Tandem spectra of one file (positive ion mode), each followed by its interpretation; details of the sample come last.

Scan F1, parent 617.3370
83.0519 11
247.1488 5 C19H19+
265.1571 7
275.1415 8
293.1533 100 C20H21O2+
294.1551 14
311.1655 14 C20H23O3+
375.1917 5 C20H27N2O5+
381.2010 5
393.2046 19
Which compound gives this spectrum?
Ion formula probably C33H49N2O9+. This ion alone may not settle the call. (p = 0.53). It comes off at 194 s.

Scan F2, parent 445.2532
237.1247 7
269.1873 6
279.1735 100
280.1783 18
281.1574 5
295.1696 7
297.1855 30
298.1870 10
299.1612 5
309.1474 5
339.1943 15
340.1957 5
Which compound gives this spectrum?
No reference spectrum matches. Formula candidates: C21H37N2O8+ 0.12. It comes off at 191 s.

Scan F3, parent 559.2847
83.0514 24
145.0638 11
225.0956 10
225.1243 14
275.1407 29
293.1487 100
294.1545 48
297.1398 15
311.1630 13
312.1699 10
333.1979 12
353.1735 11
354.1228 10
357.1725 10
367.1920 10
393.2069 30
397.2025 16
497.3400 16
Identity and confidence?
Ion formula probably C31H43O9+. This scan alone may not settle the call. Some main peaks are unassigned, so the spectrum may be mixed. It comes off at 196 s.

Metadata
Source given for the study: eudicotyledons
MS platform: Maxis II q-TOF
Preparation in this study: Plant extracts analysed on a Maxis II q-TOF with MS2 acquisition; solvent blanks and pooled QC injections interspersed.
Study: Various plant parts
Tags: Euphorbia, LC-MS
